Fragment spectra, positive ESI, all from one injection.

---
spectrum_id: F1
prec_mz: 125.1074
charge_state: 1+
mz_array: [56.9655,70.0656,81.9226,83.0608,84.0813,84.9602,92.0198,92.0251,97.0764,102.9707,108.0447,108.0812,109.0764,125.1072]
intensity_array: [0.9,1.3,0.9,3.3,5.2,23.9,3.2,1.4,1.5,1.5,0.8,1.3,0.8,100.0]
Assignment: Tentative composition C7H13N2+. RT 85 s.

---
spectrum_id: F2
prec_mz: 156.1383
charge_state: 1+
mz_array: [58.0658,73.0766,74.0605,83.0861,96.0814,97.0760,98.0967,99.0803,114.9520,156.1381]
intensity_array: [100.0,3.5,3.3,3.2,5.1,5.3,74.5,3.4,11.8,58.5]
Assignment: Tentatively Triacetonamine, CC1(C)CC(=O)CC(C)(C)N1 (C9H17NO, [M+H]+). Estimated probability 0.66. RT 90 s.
Structure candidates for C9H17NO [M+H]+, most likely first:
  Triacetonamine, CC1(C)CC(=O)CC(C)(C)N1: 66%
  something else: 34%
Fragment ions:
  58.0658 = C3H8N+
  96.0814 = C6H10N+
  98.0967 = C6H12N+
  156.1381 = precursor

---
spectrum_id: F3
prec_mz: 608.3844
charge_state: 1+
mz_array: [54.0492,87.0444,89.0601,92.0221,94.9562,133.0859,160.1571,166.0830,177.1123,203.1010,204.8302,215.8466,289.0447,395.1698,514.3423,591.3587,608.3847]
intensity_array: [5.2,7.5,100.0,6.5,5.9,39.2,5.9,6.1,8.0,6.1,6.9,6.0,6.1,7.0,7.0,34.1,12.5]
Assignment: Likely HO-PEG13-OH, OCCOCCOCCOCCOCCOCCOCCOCCOCCOCCOCCOCCOCCO or a close isomer (C26H54O14, [M+NH4]+). Likely class: Organooxygen compounds. Estimated probability 0.79. RT 80 s.
Structure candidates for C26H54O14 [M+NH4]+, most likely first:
  HO-PEG13-OH, OCCOCCOCCOCCOCCOCCOCCOCCOCCOCCOCCOCCOCCO: 38%
  something else: 62%
Fragment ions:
  87.0444 = C4H7O2+
  89.0601 = C4H9O2+
  133.0859 = C6H13O3+
  177.1123 = C8H17O4+
  591.3587 = C26H55O14+
  608.3847 = precursor

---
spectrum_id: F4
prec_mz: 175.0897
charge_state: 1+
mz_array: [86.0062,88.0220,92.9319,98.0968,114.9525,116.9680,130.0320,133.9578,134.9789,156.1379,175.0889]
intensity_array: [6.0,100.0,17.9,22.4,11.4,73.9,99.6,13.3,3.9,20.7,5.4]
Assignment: Likely formula C7H14N2OS ([M+H]+, ion C7H15N2OS+). Estimated probability 0.73. RT 81 s.
Structure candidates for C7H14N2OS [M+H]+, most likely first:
  N,N-dimethylmorpholine-4-carbothioamide, CN(C)C(=S)N1CCOCC1: 29%
  something else: 71%
Fragment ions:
  86.0062 = C3H4NS+
  88.0220 = C3H6NS+
  98.0968 = C6H12N+
  130.0320 = C5H8NOS+
  175.0889 = precursor

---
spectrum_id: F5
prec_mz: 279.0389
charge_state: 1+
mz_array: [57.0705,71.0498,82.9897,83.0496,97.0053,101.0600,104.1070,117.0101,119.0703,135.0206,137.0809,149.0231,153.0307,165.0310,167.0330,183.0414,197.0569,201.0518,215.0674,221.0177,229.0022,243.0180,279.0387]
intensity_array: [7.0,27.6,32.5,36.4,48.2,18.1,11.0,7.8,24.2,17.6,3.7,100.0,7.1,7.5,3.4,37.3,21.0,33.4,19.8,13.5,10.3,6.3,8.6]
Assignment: Composition C8H17KO6P+; not identified further. Another ion of the same compound would help confirm this. Estimated probability 0.91. RT 94 s.
Fragment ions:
  57.0705 = C4H9+
  71.0498 = C4H7O+
  83.0496 = C5H7O+
  101.0600 = C5H9O2+
  119.0703 = C5H11O3+
  215.0674 = C6H16O6P+
  229.0022 = C7H11KO4P+
  243.0180 = C8H13KO4P+
  279.0387 = precursor

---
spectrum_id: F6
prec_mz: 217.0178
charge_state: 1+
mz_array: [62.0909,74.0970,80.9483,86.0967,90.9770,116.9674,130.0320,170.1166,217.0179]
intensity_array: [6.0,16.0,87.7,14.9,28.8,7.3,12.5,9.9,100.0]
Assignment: Reads as inorganic or metal-containing ion. A better scan would help confirm this. Estimated probability 0.78. RT 84 s.

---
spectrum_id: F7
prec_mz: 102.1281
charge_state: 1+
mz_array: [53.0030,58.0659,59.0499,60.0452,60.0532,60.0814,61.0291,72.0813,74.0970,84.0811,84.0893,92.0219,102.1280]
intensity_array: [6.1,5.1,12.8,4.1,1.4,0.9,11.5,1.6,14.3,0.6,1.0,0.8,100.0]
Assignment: Tentative composition C6H16N+. RT 80 s.

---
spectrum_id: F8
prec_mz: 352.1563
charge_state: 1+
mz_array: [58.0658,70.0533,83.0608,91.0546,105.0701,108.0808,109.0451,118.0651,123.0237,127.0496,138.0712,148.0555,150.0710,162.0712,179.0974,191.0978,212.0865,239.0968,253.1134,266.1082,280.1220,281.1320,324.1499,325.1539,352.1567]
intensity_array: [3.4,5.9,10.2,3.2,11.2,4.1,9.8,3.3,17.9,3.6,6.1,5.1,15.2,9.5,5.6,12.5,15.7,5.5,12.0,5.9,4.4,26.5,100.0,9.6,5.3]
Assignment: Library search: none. No formula scored well. Fragments with one fitting formula: 105.0701 C8H9+, 83.0608 C4H7N2+. RT 79 s.

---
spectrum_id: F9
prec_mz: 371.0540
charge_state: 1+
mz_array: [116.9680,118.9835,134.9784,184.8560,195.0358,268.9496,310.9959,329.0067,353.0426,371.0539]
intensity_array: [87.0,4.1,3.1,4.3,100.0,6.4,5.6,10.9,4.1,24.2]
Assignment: Reads as metal adduct ion. Estimated probability 0.78. RT 93 s.

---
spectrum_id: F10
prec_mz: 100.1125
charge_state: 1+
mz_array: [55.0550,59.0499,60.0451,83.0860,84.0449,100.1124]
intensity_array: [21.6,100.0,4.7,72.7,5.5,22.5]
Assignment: Composition C6H14N+; not identified further. RT 93 s.

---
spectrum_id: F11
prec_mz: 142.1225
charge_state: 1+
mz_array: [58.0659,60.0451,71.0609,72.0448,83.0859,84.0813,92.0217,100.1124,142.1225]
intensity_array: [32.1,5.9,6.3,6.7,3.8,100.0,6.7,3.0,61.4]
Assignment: Likely formula C8H15NO ([M+H]+, ion C8H16NO+). Estimated probability 0.72. RT 77 s.
Fragment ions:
  58.0659 = C3H8N+
  60.0451 = C2H6NO+
  72.0448 = C3H6NO+
  84.0813 = C5H10N+
  142.1225 = precursor

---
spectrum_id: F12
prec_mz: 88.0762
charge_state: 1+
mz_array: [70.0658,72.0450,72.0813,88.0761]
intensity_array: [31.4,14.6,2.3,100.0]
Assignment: Likely formula C4H9NO ([M+H]+, ion C4H10NO+). Estimated probability 0.83. RT 76 s.
Fragment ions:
  70.0658 = C4H8N+
  72.0450 = C3H6NO+
  88.0761 = precursor

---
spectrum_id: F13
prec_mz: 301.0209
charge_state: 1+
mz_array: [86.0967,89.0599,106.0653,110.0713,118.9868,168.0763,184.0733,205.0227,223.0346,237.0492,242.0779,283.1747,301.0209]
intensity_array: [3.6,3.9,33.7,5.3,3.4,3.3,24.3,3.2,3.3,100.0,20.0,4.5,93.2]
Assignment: Composition C8H16KNaO6P+; not identified further. Another ion of the same compound would help confirm this. RT 93 s.

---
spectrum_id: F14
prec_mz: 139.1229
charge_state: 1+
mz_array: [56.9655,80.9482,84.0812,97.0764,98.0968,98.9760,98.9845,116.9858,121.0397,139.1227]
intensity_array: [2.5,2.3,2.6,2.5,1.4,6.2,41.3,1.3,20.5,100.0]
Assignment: Tentative composition C8H15N2+. A better scan would help confirm this. RT 93 s.

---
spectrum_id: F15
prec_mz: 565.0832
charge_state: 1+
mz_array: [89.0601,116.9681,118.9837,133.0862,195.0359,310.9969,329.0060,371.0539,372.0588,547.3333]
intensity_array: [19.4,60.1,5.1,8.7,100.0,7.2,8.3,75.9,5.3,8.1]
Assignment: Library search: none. No formula scored well. Fragments with one fitting formula: 133.0862 C6H13O3+, 89.0601 C4H9O2+. Often a marker: 89.0601 (polyethylene glycol unit); isomers are possible. RT 88 s.

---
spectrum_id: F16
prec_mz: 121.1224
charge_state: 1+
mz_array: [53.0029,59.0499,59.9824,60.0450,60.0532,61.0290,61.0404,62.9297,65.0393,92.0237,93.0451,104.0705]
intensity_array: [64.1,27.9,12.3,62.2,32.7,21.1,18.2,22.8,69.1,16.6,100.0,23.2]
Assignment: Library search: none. No formula scored well. RT 73 s.

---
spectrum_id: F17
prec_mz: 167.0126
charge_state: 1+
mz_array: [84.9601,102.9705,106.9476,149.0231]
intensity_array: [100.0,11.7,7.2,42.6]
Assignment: Reads as inorganic or metal-containing ion. Estimated probability 0.80. RT 83 s.

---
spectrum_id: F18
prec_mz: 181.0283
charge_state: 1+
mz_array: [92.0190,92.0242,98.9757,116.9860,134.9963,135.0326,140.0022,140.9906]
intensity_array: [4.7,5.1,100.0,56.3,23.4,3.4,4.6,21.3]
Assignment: Likely calcium adduct ion: CaC6H9N2O2+. Estimated probability 0.89. RT 79 s.

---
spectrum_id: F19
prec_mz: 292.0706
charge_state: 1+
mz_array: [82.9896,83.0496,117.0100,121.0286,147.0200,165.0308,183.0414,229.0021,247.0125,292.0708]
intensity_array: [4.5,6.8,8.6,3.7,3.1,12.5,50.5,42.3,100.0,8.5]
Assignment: Likely calcium adduct ion: CaC9H18NO7+. Estimated probability 0.60. RT 92 s.

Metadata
Source: Homo sapiens
MS platform: Q-Exactive MS
Study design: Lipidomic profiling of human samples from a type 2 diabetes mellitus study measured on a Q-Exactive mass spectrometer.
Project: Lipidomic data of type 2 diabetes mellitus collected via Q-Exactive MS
